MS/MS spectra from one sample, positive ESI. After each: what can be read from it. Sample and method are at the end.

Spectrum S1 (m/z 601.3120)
151.111|104 <C10H15O+>,267.174|91,277.156|108,295.169|256,296.169|68,313.179|64,335.161|320,501.259|999,502.261|321,601.309|401 <C35H46NaO7+ precursor>
-> Ion formula probably C35H46NaO7+. (p = 0.51). RT 728 s.

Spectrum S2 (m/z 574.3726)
207.116|31,225.126|58 <C16H17O+>,253.119|38,267.172|113 <C19H23O+>,277.160|47 <C20H21O+>,285.182|35,295.168|268 <C20H23O2+>,296.171|75,313.179|999 <C20H25O3+>,314.183|256
-> Ion formula probably C33H52NO7+. (p = 0.51). RT 740 s.

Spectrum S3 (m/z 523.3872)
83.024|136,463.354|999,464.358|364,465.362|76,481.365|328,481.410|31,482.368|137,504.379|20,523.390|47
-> By mass alone: 83.024 C3H3N2O+. Candidate ion formulas, none certain: C26H56N2O6P+ 0.09. RT 755 s.

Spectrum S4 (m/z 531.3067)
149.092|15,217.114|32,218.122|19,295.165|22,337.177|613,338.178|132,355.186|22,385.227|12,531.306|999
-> Ion formula probably C32H44NaO5+. This ion alone may not settle the call. (p = 0.75). RT 767 s.

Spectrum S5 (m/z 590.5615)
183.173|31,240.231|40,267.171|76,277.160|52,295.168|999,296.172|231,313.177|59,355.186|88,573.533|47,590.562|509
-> Candidate ion formulas, none certain: C37H72N3O2+ 0.47. RT 769 s.

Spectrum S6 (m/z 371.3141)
83.088|716,85.104|251,97.101|999 <C7H13+>,111.117|919 <C8H15+>,112.118|221,125.132|596 <C9H17+>,311.297|274 <C20H39O2+ (C2H4O2 lost)>,313.177|249,369.384|155,369.422|384
-> Ion formula probably C22H43O4+. This scan alone may not settle the call. (p = 0.79). RT 852 s.

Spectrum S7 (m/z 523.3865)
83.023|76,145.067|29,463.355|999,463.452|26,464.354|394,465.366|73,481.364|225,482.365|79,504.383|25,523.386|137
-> By mass alone: 83.023 C3H3N2O+. Candidate ion formulas, none certain: C26H56N2O6P+ 0.19. RT 897 s.

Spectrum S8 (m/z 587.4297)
121.064|161 <C8H9O+>,157.099|173,221.126|143,225.129|302 <C16H17O+>,251.141|411 <C18H19O+>,267.173|249 <C19H23O+>,295.170|365 <C20H23O2+>,313.182|999 <C20H25O3+>,314.181|340,587.435|381 <C36H59O6+ precursor>
-> Ion formula probably C36H59O6+. (p = 0.57). RT 953 s.
Ranked candidates for C36H58O6 [M+H]+: Ingenol 20-palmitate, CCCCCCCCCCCCCCCC(=O)OCC1=CC2C(=O)C3(C=C(C)C(O)C3(O)C1O)C(C)CC1C2C1(C)C 19% | CCCCCCCCCCCCCCCC(=O)OC1C(CO)=CC2C(=O)C3(C=C(C)C(O)C13O)C(C)CC1C2C1(C)C 9% | CCCCCCCCCCCCCCCC(=O)OCC1=CC2C(=O)C3(C=C(C)C(O)C3(O)C1O)C1C(CC2C)C1(C)C 3% | something else 69%

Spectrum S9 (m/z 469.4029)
109.101|269 <C8H13+>,123.117|153 <C9H15+>,149.133|167 <C11H17+>,191.179|999 <C14H23+>,192.182|240,205.194|316 <C15H25+>,219.209|688 <C16H27+>,409.383|401 <C30H49+ (C2H4O2 lost)>,410.382|170,469.398|447 <C32H53O2+ precursor>
-> Likely formula C32H52O2 ([M+H]+, ion C32H53O2+). (p = 0.75). RT 967 s.
Ranked candidates for C32H52O2 [M+H]+: beta-amyrin acetate, CC(=O)OC1CCC2(C)C(CCC3(C)C2CC=C2C4CC(C)(C)CCC4(C)CCC23C)C1(C)C 5% | CC(=O)OC1CCC2(C)C(CCC3(C)C2CC=C2C4C(C)C(C)CCC4(C)CCC23C)C1(C)C 5% | something else 90%

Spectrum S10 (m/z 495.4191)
175.147|436 <C13H19+>,189.163|330 <C14H21+>,191.176|299,203.179|312 <C15H23+>,271.242|223 <C20H31+>,379.333|704 <C28H43+>,380.336|229,476.402|987,477.400|596,495.419|999 <C34H55O2+ precursor>
-> Ion formula probably C34H55O2+. (p = 0.80). RT 1023 s.

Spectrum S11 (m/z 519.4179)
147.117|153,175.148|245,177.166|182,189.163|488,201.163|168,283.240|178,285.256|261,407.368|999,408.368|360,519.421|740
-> Candidate ion formulas, none certain: C31H55N2O4+ 0.21. RT 1029 s.

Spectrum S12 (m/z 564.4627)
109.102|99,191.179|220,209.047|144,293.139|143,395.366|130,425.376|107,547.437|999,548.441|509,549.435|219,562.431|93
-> Losses from the precursor: NH3 to 547.437. By mass alone: 109.102 C8H13+. RT 1044 s.

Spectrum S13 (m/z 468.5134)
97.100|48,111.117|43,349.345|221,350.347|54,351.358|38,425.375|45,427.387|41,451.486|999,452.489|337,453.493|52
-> Losses from the precursor: NH3 to 451.486. Candidate ion formulas, none certain: C31H66NO+ 0.84. The first would be C31H65NO as [M+H]+. Under C31H66NO+: peaks explained: 451.486 C31H63O+, 111.117 C8H15+, 97.100 C7H13+. RT 1053 s.

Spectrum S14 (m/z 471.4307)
97.066|38,109.064|35,413.376|999 <C29H49O+ (C2H6N2 lost)>,414.380|222,452.491|183,453.492|46
-> Ion formula probably C31H55N2O+. This ion alone may not settle the call. (p = 0.84). RT 1070 s.

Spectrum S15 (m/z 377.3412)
93.071|256 <C7H9+>,107.087|619 <C8H11+>,121.101|999 <C9H13+>,125.058|313 <C7H9O2+>,131.085|278 <C10H11+>,135.081|460 <C9H11O+>,149.095|519 <C10H13O+>,153.090|748 <C9H13O2+>,167.106|875 <C10H15O2+>,250.083|235
-> Ion formula probably C25H45O2+. (p = 0.65). RT 1078 s.

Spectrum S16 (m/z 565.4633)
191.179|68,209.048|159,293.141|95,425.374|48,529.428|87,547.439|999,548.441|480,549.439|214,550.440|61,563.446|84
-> Ion formula probably C38H61O3+. This scan alone may not settle the call. Much of the strong signal is not assigned to this ion. RT 1089 s.

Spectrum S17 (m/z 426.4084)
81.072|999,109.101|791 <C8H13+>,121.101|711 <C9H13+>,135.117|680 <C10H15+>,137.132|972 <C10H17+>,149.132|818 <C11H17+>,163.148|648 <C12H19+>,203.179|680 <C15H23+>,259.240|643 <C19H31+>,409.383|796 <C30H49+ (NH3 lost)>
-> Ion formula C30H52N+; adduct and structure open. (p = 0.95). RT 1116 s.

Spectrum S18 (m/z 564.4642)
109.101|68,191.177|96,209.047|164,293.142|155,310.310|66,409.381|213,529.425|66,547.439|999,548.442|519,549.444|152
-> Losses from the precursor: NH3 to 547.439. RT 1118 s.

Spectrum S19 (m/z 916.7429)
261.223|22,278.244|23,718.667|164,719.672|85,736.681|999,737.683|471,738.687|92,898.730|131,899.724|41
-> Losses from the precursor: H2O to 898.730, C6H12O6 to 736.681. RT 1136 s.

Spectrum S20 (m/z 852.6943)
262.251|410 <C18H32N+>,263.251|88,654.616|293 <C44H80NO2+>,655.619|120,672.627|892 <C44H82NO3+>,673.633|511,674.635|99,834.679|999 <C50H92NO8+ (H2O lost)>,835.683|517,836.684|107
-> Likely formula C50H93NO9 ([M+H]+, ion C50H94NO9+). This scan alone may not settle the call. (p = 0.84). RT 1158 s.

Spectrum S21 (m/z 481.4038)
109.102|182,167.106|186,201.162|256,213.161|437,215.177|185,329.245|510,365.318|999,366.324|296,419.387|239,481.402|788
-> Candidate ion formulas, none certain: C33H53O2+ 0.74. Under C33H53O2+: main product ions: 365.318 C27H41+, 329.245 C22H33O2+, 215.177 C16H23+, 213.161 C16H21+, 201.162 C15H21+, 167.106 C10H15O2+, 109.102 C8H13+. RT 1158 s.

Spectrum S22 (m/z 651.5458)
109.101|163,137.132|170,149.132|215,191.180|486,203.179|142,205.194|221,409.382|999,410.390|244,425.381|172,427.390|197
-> By mass alone: 109.101 C8H13+. Candidate ion formulas, none certain: C42H71N2O3+ 0.15. RT 1159 s.

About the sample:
MS platform: Maxis II q-TOF
Preparation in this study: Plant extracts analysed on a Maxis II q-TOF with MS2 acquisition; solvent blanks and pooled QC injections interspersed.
Run details: run type: pooled QC
Data set: Various plant parts
Tags: Euphorbia, LC-MS
Repository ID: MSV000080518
